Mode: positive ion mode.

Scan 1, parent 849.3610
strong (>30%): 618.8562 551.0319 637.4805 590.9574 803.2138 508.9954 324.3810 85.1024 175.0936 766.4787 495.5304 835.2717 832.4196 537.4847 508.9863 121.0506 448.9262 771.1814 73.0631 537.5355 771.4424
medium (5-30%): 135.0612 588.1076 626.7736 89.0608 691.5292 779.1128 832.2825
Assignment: Not annotated. Retention 26.2 min. CE 15.

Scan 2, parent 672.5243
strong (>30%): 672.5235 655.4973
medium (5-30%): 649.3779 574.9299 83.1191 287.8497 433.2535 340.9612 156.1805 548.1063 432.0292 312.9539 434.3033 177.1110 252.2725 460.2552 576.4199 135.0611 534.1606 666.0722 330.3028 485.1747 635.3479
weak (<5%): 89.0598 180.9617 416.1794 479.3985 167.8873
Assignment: Neutral losses: NH3 to 655.4973. Retention 26.5 min. CE 15.

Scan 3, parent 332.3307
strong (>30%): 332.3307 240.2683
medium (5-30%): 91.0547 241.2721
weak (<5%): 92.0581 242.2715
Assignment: Peaks explained: 240.2683 C16H34N+, 91.0547 C7H7+. Tentatively Benzyl-dimethyl-tetradecylammonium, CCCCCCCCCCCCCC[N+](C)(C)Cc1ccccc1 or a related isomer (C23H42N, [M]+). Retention 26.5 min. CE 15.
Chance of each structure for C23H42N [M]+: Benzyl-dimethyl-tetradecylammonium, CCCCCCCCCCCCCC[N+](C)(C)Cc1ccccc1, p=0.59; other, p=0.41

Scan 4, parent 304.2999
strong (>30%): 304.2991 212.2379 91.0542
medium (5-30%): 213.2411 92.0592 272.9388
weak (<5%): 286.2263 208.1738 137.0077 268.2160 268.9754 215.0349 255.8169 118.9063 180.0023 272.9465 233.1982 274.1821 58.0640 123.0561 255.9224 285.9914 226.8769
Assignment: Tentative composition C21H38N+. The call may need more than this one scan. Retention 26.1 min. CE 15.
Chance of each structure for C21H38N [M]+: Benzododecinium, CCCCCCCCCCCC[N+](C)(C)Cc1ccccc1, p=0.47; other, p=0.53

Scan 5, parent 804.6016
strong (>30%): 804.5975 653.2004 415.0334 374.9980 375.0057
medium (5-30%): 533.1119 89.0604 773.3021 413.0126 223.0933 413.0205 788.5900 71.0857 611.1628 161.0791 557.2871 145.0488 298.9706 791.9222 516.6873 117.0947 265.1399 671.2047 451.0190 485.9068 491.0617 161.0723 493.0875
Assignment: Unassigned. Retention 26.4 min. CE 15.

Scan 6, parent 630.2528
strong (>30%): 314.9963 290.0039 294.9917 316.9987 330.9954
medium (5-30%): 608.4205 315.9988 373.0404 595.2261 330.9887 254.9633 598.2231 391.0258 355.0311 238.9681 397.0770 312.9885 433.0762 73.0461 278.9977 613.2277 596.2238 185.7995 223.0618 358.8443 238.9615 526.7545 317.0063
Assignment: Candidate ion formulas, none certain: C32H40NO12+ (score 0.42, explains 86%). Neutral losses: NH3 to 613.2277, CH4O to 598.2231. Retention 26.4 min. CE 15.

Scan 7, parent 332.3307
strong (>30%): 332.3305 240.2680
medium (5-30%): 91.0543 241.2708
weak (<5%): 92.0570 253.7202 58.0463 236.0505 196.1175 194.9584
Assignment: Tentatively Benzyl-dimethyl-tetradecylammonium, CCCCCCCCCCCCCC[N+](C)(C)Cc1ccccc1 or a related isomer (C23H42N, [M]+). The call may need more than this one scan. Retention 26.4 min. CE 15.
Chance of each structure for C23H42N [M]+: Benzyl-dimethyl-tetradecylammonium, CCCCCCCCCCCCCC[N+](C)(C)Cc1ccccc1, p=0.60; other, p=0.40

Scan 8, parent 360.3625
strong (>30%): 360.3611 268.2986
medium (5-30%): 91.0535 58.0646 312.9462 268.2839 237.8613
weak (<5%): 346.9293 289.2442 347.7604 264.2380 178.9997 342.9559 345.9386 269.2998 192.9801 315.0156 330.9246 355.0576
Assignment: Tentatively Cetalkonium, CCCCCCCCCCCCCCCC[N+](C)(C)Cc1ccccc1 or a related isomer (C25H46N, [M]+). Retention 26.3 min. CE 15.
Chance of each structure for C25H46N [M]+: Cetalkonium, CCCCCCCCCCCCCCCC[N+](C)(C)Cc1ccccc1, p=0.54; benzyl-decyl-heptyl-methylazanium, CCCCCCCCCC[N+](C)(CCCCCCC)Cc1ccccc1, p=0.09; other, p=0.37

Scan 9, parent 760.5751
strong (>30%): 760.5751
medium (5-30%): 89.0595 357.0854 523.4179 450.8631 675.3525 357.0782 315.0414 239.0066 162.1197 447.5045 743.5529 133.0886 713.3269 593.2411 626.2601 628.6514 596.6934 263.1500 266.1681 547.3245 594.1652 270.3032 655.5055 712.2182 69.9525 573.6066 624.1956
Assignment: Tentative composition C38H82NO13+. The call may need more than this one scan. Retention 26.4 min. CE 15.

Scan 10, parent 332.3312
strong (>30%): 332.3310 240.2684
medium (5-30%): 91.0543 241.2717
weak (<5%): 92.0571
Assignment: Tentatively Benzyl-dimethyl-tetradecylammonium, CCCCCCCCCCCCCC[N+](C)(C)Cc1ccccc1 or a related isomer (C23H42N, [M]+). The call may need more than this one scan. Retention 26.3 min. CE 15.
Chance of each structure for C23H42N [M]+: Benzyl-dimethyl-tetradecylammonium, CCCCCCCCCCCCCC[N+](C)(C)Cc1ccccc1, p=0.58; other, p=0.42

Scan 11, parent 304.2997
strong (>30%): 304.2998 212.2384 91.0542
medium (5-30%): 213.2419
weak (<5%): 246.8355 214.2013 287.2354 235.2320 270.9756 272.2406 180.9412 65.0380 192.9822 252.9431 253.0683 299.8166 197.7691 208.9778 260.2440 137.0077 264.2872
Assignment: Tentatively Benzododecinium, CCCCCCCCCCCC[N+](C)(C)Cc1ccccc1 or a related isomer (C21H38N, [M]+). Retention 26.5 min. CE 15.
Chance of each structure for C21H38N [M]+: Benzododecinium, CCCCCCCCCCCC[N+](C)(C)Cc1ccccc1, p=0.53; other, p=0.47

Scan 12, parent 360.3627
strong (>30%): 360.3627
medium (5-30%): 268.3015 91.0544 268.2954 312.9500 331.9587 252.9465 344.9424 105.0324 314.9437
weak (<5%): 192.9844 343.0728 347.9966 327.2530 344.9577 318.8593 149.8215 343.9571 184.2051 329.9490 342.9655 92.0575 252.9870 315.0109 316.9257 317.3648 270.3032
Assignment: Tentatively Cetalkonium, CCCCCCCCCCCCCCCC[N+](C)(C)Cc1ccccc1 or a related isomer (C25H46N, [M]+). Retention 26.2 min. CE 15.

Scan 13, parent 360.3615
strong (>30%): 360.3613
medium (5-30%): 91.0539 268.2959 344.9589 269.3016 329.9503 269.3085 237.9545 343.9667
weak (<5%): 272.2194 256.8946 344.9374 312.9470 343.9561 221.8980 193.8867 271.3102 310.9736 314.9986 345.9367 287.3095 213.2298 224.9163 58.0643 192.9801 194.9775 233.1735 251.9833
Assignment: Tentatively Cetalkonium, CCCCCCCCCCCCCCCC[N+](C)(C)Cc1ccccc1 or a related isomer (C25H46N, [M]+). Retention 26.5 min. CE 15.

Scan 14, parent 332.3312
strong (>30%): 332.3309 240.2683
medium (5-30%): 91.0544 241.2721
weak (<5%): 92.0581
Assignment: Tentatively Benzyl-dimethyl-tetradecylammonium, CCCCCCCCCCCCCC[N+](C)(C)Cc1ccccc1 or a related isomer (C23H42N, [M]+). Retention 26.3 min. CE 15.
Chance of each structure for C23H42N [M]+: Benzyl-dimethyl-tetradecylammonium, CCCCCCCCCCCCCC[N+](C)(C)Cc1ccccc1, p=0.59; other, p=0.41

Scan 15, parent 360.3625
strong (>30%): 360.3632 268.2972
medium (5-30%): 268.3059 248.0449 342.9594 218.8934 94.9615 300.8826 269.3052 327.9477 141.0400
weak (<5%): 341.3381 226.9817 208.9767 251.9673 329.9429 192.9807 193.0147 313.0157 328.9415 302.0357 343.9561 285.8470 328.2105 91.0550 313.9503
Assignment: Tentatively Cetalkonium, CCCCCCCCCCCCCCCC[N+](C)(C)Cc1ccccc1 or a related isomer (C25H46N, [M]+). Retention 26.3 min. CE 15.

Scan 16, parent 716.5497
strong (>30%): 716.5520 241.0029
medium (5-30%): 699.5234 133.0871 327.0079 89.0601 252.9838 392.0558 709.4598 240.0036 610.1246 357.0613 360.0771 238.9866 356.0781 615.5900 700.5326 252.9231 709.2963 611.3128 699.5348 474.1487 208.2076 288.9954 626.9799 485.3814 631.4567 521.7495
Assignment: Neutral losses: NH3 to 699.5234. Retention 26.4 min. CE 15.

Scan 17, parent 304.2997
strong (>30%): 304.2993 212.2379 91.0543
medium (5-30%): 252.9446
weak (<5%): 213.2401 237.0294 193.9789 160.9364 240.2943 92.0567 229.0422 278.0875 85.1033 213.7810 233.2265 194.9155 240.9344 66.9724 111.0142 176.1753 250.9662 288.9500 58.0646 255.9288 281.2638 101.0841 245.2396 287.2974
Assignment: Tentative composition C21H38N+. The call may need more than this one scan. Retention 26.4 min. CE 15.
Chance of each structure for C21H38N [M]+: Benzododecinium, CCCCCCCCCCCC[N+](C)(C)Cc1ccccc1, p=0.47; other, p=0.53

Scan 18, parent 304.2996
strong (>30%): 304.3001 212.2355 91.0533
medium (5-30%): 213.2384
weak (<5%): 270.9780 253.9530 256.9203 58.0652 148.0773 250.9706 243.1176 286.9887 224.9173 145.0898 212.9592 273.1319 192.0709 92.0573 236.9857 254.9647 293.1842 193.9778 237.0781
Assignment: Likely Benzododecinium, CCCCCCCCCCCC[N+](C)(C)Cc1ccccc1 or a close isomer (C21H38N, [M]+). Likely class: Benzene and substituted derivatives. A better scan would help confirm this. Retention 26.3 min. CE 15.
Chance of each structure for C21H38N [M]+: Benzododecinium, CCCCCCCCCCCC[N+](C)(C)Cc1ccccc1, p=0.90; other, p=0.10

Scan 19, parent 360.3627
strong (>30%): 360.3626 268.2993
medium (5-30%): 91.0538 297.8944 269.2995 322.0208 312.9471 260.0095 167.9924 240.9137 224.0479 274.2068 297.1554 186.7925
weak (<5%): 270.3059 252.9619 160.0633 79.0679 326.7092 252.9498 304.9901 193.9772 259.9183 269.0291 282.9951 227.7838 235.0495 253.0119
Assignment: Tentatively Cetalkonium, CCCCCCCCCCCCCCCC[N+](C)(C)Cc1ccccc1 or a related isomer (C25H46N, [M]+). Retention 26.2 min. CE 15.

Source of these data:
MS platform: Waters SYNAPT G2-S
